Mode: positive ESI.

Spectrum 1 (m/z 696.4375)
89.0598=100(C4H9O2+ from *CCOCCO) 133.0860=63(C6H13O3+ from *CCOCCOCCO) 177.1121=18(C8H17O4+ from *CCOCCOCCOCCO) 87.0441=16(C4H7O2+) 494.7314=5 494.8081=4 131.0702=4 382.2636=3 280.3202=3 176.9951=3
Annotation: Likely HO-PEG15-OH, OCCOCCOCCOCCOCCOCCOCCOCCOCCOCCOCCOCCOCCOCCOCCO (C30H62O16, [M+NH4]+). Likely class: Organooxygen compounds. Retention time: 7.1 min.
Structure candidates for C30H62O16 [M+NH4]+, most likely first: HO-PEG15-OH, OCCOCCOCCOCCOCCOCCOCCOCCOCCOCCOCCOCCOCCOCCOCCO, p=0.88; none of these, p=0.12

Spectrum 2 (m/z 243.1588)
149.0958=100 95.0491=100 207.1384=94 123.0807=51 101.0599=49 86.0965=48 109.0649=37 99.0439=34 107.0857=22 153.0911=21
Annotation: Mass differences fit 2 H2O to 207.1384. Low-mass fragments fit 123.0807 C8H11O+, 107.0857 C8H11+, 86.0965 C5H12N+. Often a marker: 86.0965 (leucine or isoleucine immonium); isomers are possible. Retention time: 7.2 min.

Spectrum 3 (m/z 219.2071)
174.1490=100(C9H20NO2+ (loss of C2H7N)) 139.1118=99 156.1385=56(C9H18NO+ (loss of C2H9NO)) 121.1013=25 201.0659=20 157.1227=19 97.1011=15(C7H13+) 81.0701=14(C6H9+) 172.9535=12 97.0646=9(C6H9O+)
Annotation: Best ion formula, uncertain: C11H27N2O2+. Retention time: 7.2 min.

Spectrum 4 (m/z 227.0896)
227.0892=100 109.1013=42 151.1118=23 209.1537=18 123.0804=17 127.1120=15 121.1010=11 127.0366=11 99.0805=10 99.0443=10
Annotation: Low-mass fragments fit 127.1120 C8H15O+, 121.1010 C9H13+, 109.1013 C8H13+, 99.0443 C5H7O2+. Retention time: 7.4 min.

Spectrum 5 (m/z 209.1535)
123.0805=100(C8H11O+ (loss of C5H10O)) 151.1120=98(C10H15O+ (loss of C3H6O)) 109.1013=51(C8H13+) 133.1013=49(C10H13+ (loss of C3H8O2)) 209.1535=43(C13H21O2+ precursor) 99.0442=32(C5H7O2+) 107.0855=30(C8H11+) 191.1427=30(C13H19O+ (loss of H2O)) 149.1326=29(C11H17+ (loss of C2H4O2)) 93.0699=27(C7H9+)
Annotation: Ion C13H21O2+, likely [M+H]+ of C13H20O2; structure open. Retention time: 7.6 min.
Structure candidates for C13H20O2 [M+H]+, most likely first: CC(=O)C=CC12OC1(C)CCCC2(C)C, p=0.22; 3,5,5-trimethyl-4-(3-oxobutyl)cyclohex-2-en-1-one, CC(=O)CCC1C(C)=CC(=O)CC1(C)C, p=0.09; none of these, p=0.69

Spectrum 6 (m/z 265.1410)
265.1405=100(C13H22NaO4+ precursor) 247.1294=15(C13H20NaO3+ (loss of H2O)) 99.0441=14(C5H7O2+) 207.1002=9(C10H16NaO3+ (loss of C3H6O)) 131.0700=8(C6H11O3+) 205.1212=6 163.1119=6(C11H15O+) 187.1116=4(C13H15O+ (loss of H7NaO3)) 107.0857=4(C8H11+) 119.0855=3(C9H11+)
Annotation: Best ion formula, uncertain: C13H22NaO4+. This scan alone may not settle the call. Retention time: 7.8 min.

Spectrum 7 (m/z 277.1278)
87.0442=100(C4H7O2+) 105.0547=27(C4H9O3+) 155.0703=12(C8H11O3+) 173.0810=8(C8H13O4+) 191.0915=4
Annotation: Tentatively 3R-[3R-(3R-Hydroxybutyryloxy)-butyryloxy)buteric acid, CC(O)CC(=O)OC(C)CC(=O)OC(C)CC(=O)O (C12H20O7, [M+H]+). Retention time: 7.8 min.
Structure candidates for C12H20O7 [M+H]+, most likely first: 3R-[3R-(3R-Hydroxybutyryloxy)-butyryloxy)buteric acid, CC(O)CC(=O)OC(C)CC(=O)OC(C)CC(=O)O, p=0.54; none of these, p=0.46

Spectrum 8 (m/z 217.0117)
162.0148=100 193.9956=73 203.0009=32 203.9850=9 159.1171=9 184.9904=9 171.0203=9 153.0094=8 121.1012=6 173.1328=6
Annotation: Unknown. Retention time: 8.0 min.

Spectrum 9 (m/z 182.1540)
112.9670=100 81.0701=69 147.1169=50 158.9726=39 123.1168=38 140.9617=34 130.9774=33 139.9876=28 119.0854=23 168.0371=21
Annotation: Best ion formula, uncertain: C11H20NO+. This spectrum alone may not be enough to confirm it. Some main peaks are unassigned, so the spectrum may be mixed. Retention time: 8.0 min.

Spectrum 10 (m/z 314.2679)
186.1490=100(C10H20NO2+) 168.1385=55(C10H18NO+) 128.1434=40(C8H18N+) 314.2712=7(C18H36NO3+ precursor) 245.0692=5
Annotation: Ion C18H36NO3+, likely [M+H]+ of C18H35NO3; structure open. Retention time: 8.1 min.

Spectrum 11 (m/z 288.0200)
157.0148=100 156.0114=88(C6H6NO2S+ from *S(=O)(=O)c1ccc(N)cc1) 108.0444=42(C6H6NO+) 109.0478=41 288.0199=35(C10H11ClN3O3S+ precursor) 93.0528=18 92.0495=17(C6H6N+ from *c1ccc(N)cc1) 159.0104=12(C6H7O3S+) 158.0068=11 132.0137=6
Annotation: Likely Cc1onc(NS(=O)(=O)c2ccc(N)cc2)c1Cl (C10H10ClN3O3S, [M+H]+). Retention time: 8.1 min.
Structure candidates for C10H10ClN3O3S [M+H]+, most likely first: Cc1onc(NS(=O)(=O)c2ccc(N)cc2)c1Cl, p=0.73; none of these, p=0.27

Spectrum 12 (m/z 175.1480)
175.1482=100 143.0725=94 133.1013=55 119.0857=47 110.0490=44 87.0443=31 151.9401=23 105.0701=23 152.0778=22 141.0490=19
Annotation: Best ion formula, uncertain: C13H19+. Some main peaks are unassigned, so the spectrum may be mixed. Retention time: 8.2 min.

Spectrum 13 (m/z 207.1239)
165.1136=100(C8H13N4+ (loss of C2H2O)) 99.0441=79 149.0962=52 148.0869=25(C8H10N3+ (loss of C2H5NO)) 166.0976=24(C8H12N3O+ (loss of C2H3N)) 207.1238=24(C10H15N4O+ precursor) 124.0870=19(C6H10N3+ (loss of C4H5NO)) 83.0605=16(C4H7N2+) 131.0856=9 189.1276=9
Annotation: Ion C10H15N4O+, likely [M+H]+ of C10H14N4O; structure open. This scan alone may not settle the call. Retention time: 8.3 min.

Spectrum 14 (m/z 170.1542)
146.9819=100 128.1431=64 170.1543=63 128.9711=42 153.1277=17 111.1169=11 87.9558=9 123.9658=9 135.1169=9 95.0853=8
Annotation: Ion C10H20NO+, likely [M+H]+ of C10H19NO; structure open. Retention time: 8.3 min.

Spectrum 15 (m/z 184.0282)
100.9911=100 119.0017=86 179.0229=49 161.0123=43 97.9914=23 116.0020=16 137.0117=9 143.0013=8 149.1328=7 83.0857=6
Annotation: Unassigned. Retention time: 8.3 min.

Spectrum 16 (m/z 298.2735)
161.0122=100 159.1171=91(C12H15+) 97.1012=90(C7H13+) 83.0856=85(C6H11+) 245.2264=69(C18H29+ (loss of 2 H2O + NH3)) 263.2368=59(C18H31O+ (loss of H2O + NH3)) 203.1434=56 95.0855=55(C7H11+) 81.0701=54(C6H9+) 111.1169=53(C8H15+)
Annotation: The ion is C18H36NO2+. Retention time: 8.3 min.

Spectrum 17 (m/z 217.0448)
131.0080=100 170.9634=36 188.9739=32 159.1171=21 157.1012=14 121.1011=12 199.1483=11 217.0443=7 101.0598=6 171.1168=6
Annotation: No confident match or formula. Retention time: 8.3 min.

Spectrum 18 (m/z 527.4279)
175.1191=100(C6H15N4O2+) 527.4283=70(C27H55N6O4+ precursor) 115.0867=40(C5H11N2O+) 116.0708=11(C5H10NO2+) 491.4079=10(C27H51N6O2+ (loss of 2 H2O)) 236.1505=10(C11H18N5O+) 158.0926=9(C6H12N3O2+) 130.0976=5(C5H12N3O+) 474.3806=4(C27H48N5O2+ (loss of 2 H2O + NH3)) 114.1028=4(C5H12N3+)
Annotation: Ion C27H55N6O4+, likely [M+H]+ of C27H54N6O4; structure open. Retention time: 8.4 min.
Structure candidates for C27H54N6O4 [M+H]+, most likely first: CC(C)CCCCCCCCCCCCC(=O)NC(CCCN)C(=O)NC(CCCNC(=N)N)C(=O)O (in silico), p=0.07; CC(C)CCCCCCCCCCCC(=O)NC(CCCCN)C(=O)NC(CCCNC(=N)N)C(=O)O (in silico), p=0.05; CCC(C)CCCCCCCCCCC(=O)NC(CCCCN)C(=O)NC(CCCNC(=N)N)C(=O)O (in silico), p=0.03; none of these, p=0.85

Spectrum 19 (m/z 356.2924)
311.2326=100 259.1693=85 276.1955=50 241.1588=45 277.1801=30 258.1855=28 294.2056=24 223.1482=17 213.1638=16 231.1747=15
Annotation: No confident match or formula. Retention time: 8.4 min.

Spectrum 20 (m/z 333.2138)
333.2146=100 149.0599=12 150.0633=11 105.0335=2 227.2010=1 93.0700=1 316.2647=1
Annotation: Low-mass fragments fit 93.0700 C7H9+. Ranked ion formulas (unconfirmed): C14H29N4O5+ (83% of fragment height). Retention time: 8.5 min.

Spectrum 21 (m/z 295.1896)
139.1230=100 125.0599=78(C7H9O2+) 109.1014=43(C8H13+) 295.1873=40(C17H27O4+ precursor) 147.1166=35(C11H15+) 95.0857=26(C7H11+) 259.1692=25(C17H23O2+ (loss of 2 H2O)) 137.0963=24(C9H13O+) 107.0857=23(C8H11+) 93.0700=23(C7H9+)
Annotation: Ion C17H27O4+, likely [M+H]+ of C17H26O4; structure open. Retention time: 8.5 min.

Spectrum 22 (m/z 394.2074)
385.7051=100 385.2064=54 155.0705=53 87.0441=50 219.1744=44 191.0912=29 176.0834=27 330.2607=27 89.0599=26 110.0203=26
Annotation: Low-mass fragments fit 155.0705 C8H11O3+, 89.0599 C4H9O2+, 87.0441 C4H7O2+. Often a marker: 89.0599 (polyethylene glycol unit); isomers are possible. Retention time: 8.5 min.

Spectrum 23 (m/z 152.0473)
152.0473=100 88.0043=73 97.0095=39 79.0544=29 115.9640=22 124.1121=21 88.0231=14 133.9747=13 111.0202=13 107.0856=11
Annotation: Low-mass fragments fit 79.0544 C6H7+. Retention time: 8.6 min.

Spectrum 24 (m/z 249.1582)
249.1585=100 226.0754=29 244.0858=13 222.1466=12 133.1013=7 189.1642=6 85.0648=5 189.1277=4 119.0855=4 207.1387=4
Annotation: Best ion formula, uncertain: C12H22N2NaO2+. This ion alone may not settle the call. Retention time: 8.6 min.

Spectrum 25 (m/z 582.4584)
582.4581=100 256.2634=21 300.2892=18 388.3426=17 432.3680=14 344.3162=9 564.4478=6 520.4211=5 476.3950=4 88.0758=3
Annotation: Mass differences fit H2O to 564.4478. Ranked ion formulas (unconfirmed): C30H64NO9+ (100% of fragment height). The first would be C30H63NO9 as [M+H]+. If C30H64NO9+: main product ions: 564.4478 C30H62NO8+, 520.4211 C28H58NO7+, 476.3950 C26H54NO6+, 432.3680 C24H50NO5+, 388.3426 C22H46NO4+, 344.3162 C20H42NO3+, 300.2892 C18H38NO2+, 256.2634 C16H34NO+, 88.0758 C4H10NO+. Retention time: 8.6 min.

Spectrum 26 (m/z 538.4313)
538.4315=100(C28H60NO8+ precursor) 300.2891=27(C18H38NO2+) 388.3424=23(C22H46NO4+) 256.2634=22(C16H34NO+) 476.3950=6(C26H54NO6+ (loss of C2H6O2)) 520.4205=6(C28H58NO7+ (loss of H2O)) 344.3165=5(C20H42NO3+) 102.0914=3(C5H12NO+) 146.1174=2(C7H16NO2+) 240.2687=2(C16H34N+)
Annotation: [M+H]+ of C28H59NO8; probably CCCCCCCCCCCCN(CCOCCOCCOCCO)CCOCCOCCOCCO or a near isomer. Likely class: Organonitrogen compounds. Retention time: 8.6 min.
Structure candidates for C28H59NO8 [M+H]+, most likely first: CCCCCCCCCCCCN(CCOCCOCCOCCO)CCOCCOCCOCCO, p=0.74; none of these, p=0.26

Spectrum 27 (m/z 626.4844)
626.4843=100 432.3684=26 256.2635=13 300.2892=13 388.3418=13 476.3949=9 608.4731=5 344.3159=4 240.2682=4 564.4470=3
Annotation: Mass differences fit H2O to 608.4731. Ranked ion formulas (unconfirmed): C32H68NO10+ (100% of fragment height). Retention time: 8.6 min.

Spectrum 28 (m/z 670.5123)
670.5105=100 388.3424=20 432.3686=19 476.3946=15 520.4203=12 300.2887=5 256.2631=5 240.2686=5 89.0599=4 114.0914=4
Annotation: Low-mass fragments fit 89.0599 C4H9O2+. Often a marker: 89.0599 (polyethylene glycol unit); isomers are possible. Ranked ion formulas (unconfirmed): C34H72NO11+ (100% of fragment height). Retention time: 8.6 min.

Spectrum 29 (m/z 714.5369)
714.5367=100(C36H76NO12+ precursor) 476.3954=29(C26H54NO6+) 388.3425=14(C22H46NO4+) 432.3684=10(C24H50NO5+) 564.4458=7(C30H62NO8+) 520.4219=6(C28H58NO7+) 89.0596=5(C4H9O2+) 240.2693=5(C16H34N+) 114.0914=5(C6H12NO+) 86.0963=2(C5H12N+)
Annotation: Best ion formula, uncertain: C36H76NO12+. Retention time: 8.6 min.
Structure candidates for C36H75NO12 [M+H]+, most likely first: CCCCCCCCCCCCN(CCOCCOCCOCCOCCOCCO)CCOCCOCCOCCOCCOCCO (in silico), p=0.16; none of these, p=0.84

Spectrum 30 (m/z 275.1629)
275.1628=100(C17H23O3+ precursor) 212.1646=71 211.1481=59(C16H19+ (loss of CH2O2 + H2O)) 229.1587=42(C16H21O+ (loss of CH2O2)) 81.0700=22(C6H9+) 201.1639=12(C15H21+ (loss of C2H2O3)) 121.0649=12(C8H9O+) 147.1168=11(C11H15+) 257.1537=10(C17H21O2+ (loss of H2O)) 147.0804=10(C10H11O+)
Annotation: Ion C17H23O3+, likely [M+H]+ of C17H22O3; structure open. Retention time: 8.7 min.

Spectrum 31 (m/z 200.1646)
128.9508=100 81.0700=93(C6H9+) 95.0855=93(C7H11+) 146.9614=73 147.1169=59(C11H15+ (loss of 2 H2O + NH3)) 85.0649=48(C5H9O+) 165.1275=41(C11H17O+ (loss of H2O + NH3)) 135.9454=34 158.9615=28 153.9560=23
Annotation: The ion is C11H22NO2+. Retention time: 8.7 min.

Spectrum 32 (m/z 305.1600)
115.0754=100(C6H11O2+) 87.0441=52(C4H7O2+) 97.0649=49(C6H9O+) 105.0544=14(C4H9O3+) 243.1857=7 137.0968=5(C9H13O+) 287.2019=4 259.1292=4 159.1167=4 107.0857=4
Annotation: Ion C14H25O7+, likely [M+H]+ of C14H24O7; structure open. Retention time: 8.8 min.

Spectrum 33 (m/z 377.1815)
83.0493=100(C5H7O+) 87.0442=98(C4H7O2+) 101.0598=90(C5H9O2+) 155.0702=32(C8H11O3+) 169.0861=30(C9H13O3+) 105.0547=24(C4H9O3+) 173.0809=18(C8H13O4+) 187.0966=17(C9H15O4+) 205.1069=9(C9H17O5+) 191.0914=5(C8H15O5+)
Annotation: Best ion formula, uncertain: C17H29O9+. This ion alone may not settle the call. Retention time: 8.8 min.

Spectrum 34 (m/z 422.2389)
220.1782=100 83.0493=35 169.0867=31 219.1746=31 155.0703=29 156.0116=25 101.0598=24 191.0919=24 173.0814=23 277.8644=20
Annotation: Low-mass fragments fit 169.0867 C9H13O3+. Retention time: 8.8 min.
